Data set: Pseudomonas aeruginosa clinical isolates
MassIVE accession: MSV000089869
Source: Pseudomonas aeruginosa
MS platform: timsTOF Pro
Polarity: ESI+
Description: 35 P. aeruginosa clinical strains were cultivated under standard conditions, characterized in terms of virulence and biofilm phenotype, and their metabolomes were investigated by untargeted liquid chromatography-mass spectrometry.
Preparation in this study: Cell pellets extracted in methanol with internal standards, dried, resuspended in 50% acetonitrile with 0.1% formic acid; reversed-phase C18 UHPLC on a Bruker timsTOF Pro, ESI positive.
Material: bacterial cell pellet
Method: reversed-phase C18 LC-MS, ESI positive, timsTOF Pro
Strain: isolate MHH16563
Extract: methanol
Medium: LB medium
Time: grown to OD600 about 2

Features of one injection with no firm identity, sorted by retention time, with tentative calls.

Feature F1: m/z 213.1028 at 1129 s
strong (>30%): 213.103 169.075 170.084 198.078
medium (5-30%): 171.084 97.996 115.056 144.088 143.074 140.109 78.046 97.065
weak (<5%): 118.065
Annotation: Likely Harmine, COc1ccc2c(c1)[nH]c1c(C)nccc12 (C13H12N2O, [M+H]+). Class: Harmala alkaloids. Estimated probability 0.83.
Fragment ions: 78.046 = C6H6+•; 97.065 = C6H9O+; 118.065 = C8H8N+ (loss of C5H5NO); 143.074 = C10H9N+•; 169.075 = C11H9N2+ (loss of C2H4O); 170.084 = C11H10N2+•; 198.078 = C12H10N2O+•; 213.103 = C13H13N2O+ precursor
Candidates for C13H12N2O [M+H]+, with the chance of each: Harmine, COc1ccc2c(c1)[nH]c1c(C)nccc12 83%; not listed 17%

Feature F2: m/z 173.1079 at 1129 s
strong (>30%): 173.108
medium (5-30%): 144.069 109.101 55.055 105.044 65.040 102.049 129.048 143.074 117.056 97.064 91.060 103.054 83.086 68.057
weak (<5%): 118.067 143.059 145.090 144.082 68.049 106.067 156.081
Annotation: Ion formula probably C11H13N2+.

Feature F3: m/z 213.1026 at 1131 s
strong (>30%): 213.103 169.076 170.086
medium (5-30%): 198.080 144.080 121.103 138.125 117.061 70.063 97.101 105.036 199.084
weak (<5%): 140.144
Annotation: Ion formula C13H13N2O+; adduct and structure open. A better scan would help confirm this.

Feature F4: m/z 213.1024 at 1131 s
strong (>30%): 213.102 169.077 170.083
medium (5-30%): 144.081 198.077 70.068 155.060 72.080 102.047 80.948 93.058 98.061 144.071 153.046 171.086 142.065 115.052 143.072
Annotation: Likely formula C13H12N2O ([M+H]+, ion C13H13N2O+). A better scan would help confirm this. Estimated probability 0.85.
Fragment ions: 93.058 = C6H7N+•; 102.047 = C8H6+•; 142.065 = C10H8N+ (loss of C3H5NO); 144.081 = C10H10N+ (loss of C3H3NO); 155.060 = C10H7N2+ (loss of C3H6O); 169.077 = C11H9N2+ (loss of C2H4O); 213.102 = C13H13N2O+ precursor
Candidates for C13H12N2O [M+H]+, with the chance of each: Harmine, COc1ccc2c(c1)[nH]c1c(C)nccc12 27%; 6-Methoxyharman, COc1ccc2[nH]c3c(C)nccc3c2c1 11%; 7-methoxy-1-methyl-2H-pyrido[3,4-b]indole, COc1ccc2c3cc[nH]c(C)c-3nc2c1 4%; not listed 58%

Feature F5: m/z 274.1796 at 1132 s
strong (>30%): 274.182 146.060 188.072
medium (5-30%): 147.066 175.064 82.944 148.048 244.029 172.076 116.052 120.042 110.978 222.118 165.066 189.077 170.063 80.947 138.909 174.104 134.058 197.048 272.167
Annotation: Likely formula C17H23NO2 ([M+H]+, ion C17H24NO2+).

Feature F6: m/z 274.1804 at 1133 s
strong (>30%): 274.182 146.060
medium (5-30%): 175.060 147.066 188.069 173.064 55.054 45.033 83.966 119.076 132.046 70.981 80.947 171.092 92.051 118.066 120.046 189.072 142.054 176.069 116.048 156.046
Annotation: Likely formula C17H23NO2 ([M+H]+, ion C17H24NO2+).

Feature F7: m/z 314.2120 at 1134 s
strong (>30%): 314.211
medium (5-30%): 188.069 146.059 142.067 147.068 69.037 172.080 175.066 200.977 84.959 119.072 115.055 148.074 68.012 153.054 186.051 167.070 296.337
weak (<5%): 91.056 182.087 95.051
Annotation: Ion formula probably C20H28NO2+.

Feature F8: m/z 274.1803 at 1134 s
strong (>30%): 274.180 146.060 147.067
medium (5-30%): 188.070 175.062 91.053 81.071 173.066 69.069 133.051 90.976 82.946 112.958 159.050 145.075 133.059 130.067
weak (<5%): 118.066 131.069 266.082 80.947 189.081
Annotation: Likely formula C17H23NO2 ([M+H]+, ion C17H24NO2+).

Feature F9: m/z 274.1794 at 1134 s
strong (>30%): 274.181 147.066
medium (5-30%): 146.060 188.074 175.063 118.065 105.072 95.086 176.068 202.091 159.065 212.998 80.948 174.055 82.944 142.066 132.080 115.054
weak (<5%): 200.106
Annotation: Ion formula probably C17H24NO2+.

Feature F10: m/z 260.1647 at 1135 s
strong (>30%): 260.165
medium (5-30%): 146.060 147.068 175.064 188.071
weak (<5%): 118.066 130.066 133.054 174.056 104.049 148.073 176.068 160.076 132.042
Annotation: Likely 2-heptyl-3-hydroxy-4(1H)-Quinolone, CCCCCCCc1nc2ccccc2c(O)c1O (C16H21NO2, [M+H]+). Class: Quinolines and derivatives. Estimated probability 0.71.
Fragment ions: 104.049 = C7H6N+; 130.066 = C9H8N+; 146.060 = C9H8NO+; 147.068 = C9H9NO+•; 174.056 = C10H8NO2+ (loss of C6H14); 175.064 = C10H9NO2+•; 188.071 = C11H10NO2+ (loss of C5H12); 260.165 = C16H22NO2+ precursor
Candidates for C16H21NO2 [M+H]+, with the chance of each: 2-heptyl-3-hydroxy-4(1H)-Quinolone, CCCCCCCc1nc2ccccc2c(O)c1O 71%; not listed 29%

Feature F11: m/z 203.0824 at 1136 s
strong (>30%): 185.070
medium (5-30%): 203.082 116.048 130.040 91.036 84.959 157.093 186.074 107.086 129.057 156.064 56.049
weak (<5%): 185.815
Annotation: Ion formula C11H11N2O2+; adduct and structure open. A better scan would help confirm this.

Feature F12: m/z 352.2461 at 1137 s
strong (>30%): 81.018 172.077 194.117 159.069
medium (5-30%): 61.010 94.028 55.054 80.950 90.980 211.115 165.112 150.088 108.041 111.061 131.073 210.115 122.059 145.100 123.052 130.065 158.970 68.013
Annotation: Ion formula probably C18H35NNaO4+. A better scan would help confirm this.

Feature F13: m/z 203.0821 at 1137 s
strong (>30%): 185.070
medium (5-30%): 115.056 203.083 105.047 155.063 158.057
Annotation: Likely formula C11H10N2O2 ([M+H]+, ion C11H11N2O2+).

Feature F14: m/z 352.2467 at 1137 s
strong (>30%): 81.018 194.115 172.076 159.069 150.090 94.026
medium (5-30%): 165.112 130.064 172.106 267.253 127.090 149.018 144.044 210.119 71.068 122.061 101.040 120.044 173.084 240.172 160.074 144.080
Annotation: Likely formula C18H35NO4 ([M+Na]+, ion C18H35NNaO4+). A better scan would help confirm this. Estimated probability 0.70.
Fragment ions: 81.018 = CH5O4+; 94.026 = C3H5NNaO+; 122.061 = C7H8NO+; 144.080 = C10H10N+; 150.090 = C7H13NNaO+; 165.112 = C7H17O4+; 194.115 = C9H17NNaO2+
Candidates for C18H35NO4 [M+Na]+, with the chance of each: CCCCCCCCC1OOC(CCCCCCCC(N)=O)O1 (in silico) 11%; not listed 89%

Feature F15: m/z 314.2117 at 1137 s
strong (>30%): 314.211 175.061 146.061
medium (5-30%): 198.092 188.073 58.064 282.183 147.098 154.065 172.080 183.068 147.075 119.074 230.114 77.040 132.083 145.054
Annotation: Likely formula C20H27NO2 ([M+H]+, ion C20H28NO2+).

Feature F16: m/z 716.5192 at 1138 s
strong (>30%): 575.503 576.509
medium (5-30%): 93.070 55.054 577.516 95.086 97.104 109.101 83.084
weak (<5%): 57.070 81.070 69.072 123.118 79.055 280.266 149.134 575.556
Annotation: Small ions: 109.101 C8H13+, 95.086 C7H11+, 93.070 C7H9+, 55.054 C4H7+. No formula scored well. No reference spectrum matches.

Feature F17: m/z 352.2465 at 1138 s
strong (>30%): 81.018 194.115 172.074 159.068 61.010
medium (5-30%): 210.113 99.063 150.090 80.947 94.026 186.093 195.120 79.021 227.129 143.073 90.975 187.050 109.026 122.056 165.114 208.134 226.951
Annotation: Likely formula C18H35NO4 ([M+Na]+, ion C18H35NNaO4+). A better scan would help confirm this. Estimated probability 0.71.
Fragment ions: 81.018 = CH5O4+; 94.026 = C3H5NNaO+; 109.026 = C4H6NaO2+; 150.090 = C7H13NNaO+; 194.115 = C9H17NNaO2+; 227.129 = C12H19O4+
Candidates for C18H35NO4 [M+Na]+, with the chance of each: CCCCCCCCC1OOC(CCCCCCCC(N)=O)O1 (in silico) 11%; not listed 89%

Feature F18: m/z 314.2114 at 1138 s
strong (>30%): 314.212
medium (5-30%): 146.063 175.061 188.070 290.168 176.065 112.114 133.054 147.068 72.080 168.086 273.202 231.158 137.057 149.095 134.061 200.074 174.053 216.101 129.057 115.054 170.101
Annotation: Ion formula probably C20H28NO2+.

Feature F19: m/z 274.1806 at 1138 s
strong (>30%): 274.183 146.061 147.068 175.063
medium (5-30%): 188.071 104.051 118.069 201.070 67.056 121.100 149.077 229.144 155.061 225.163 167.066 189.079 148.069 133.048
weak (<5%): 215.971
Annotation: Candidate ion formulas, none certain: C17H24NO2+ (45% of fragment height). The first would be C17H23NO2 as [M+H]+. If C17H24NO2+: fragment formulas: 188.071 C11H10NO2+, 146.061 C9H8NO+, 104.051 C7H6N+. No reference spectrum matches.

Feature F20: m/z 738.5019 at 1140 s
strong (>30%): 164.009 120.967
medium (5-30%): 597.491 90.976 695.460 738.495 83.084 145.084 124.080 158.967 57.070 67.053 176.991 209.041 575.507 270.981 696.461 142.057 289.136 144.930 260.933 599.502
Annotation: Ion formula probably C39H74NNaO8P+. Another ion of the same compound would help confirm this.

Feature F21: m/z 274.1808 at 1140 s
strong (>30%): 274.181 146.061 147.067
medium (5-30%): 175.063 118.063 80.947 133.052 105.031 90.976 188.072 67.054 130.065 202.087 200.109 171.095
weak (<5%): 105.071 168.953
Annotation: Likely formula C17H23NO2 ([M+H]+, ion C17H24NO2+).

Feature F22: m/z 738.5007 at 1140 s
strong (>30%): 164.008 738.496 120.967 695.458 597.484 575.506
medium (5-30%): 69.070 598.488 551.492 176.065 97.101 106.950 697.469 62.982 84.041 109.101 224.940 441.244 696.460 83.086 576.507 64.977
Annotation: Losses from the precursor: C2H8NO4P to 597.484. Small ions: 109.101 C8H13+, 97.101 C7H13+, 83.086 C6H11+, 69.070 C5H9+. No formula scored well. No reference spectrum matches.
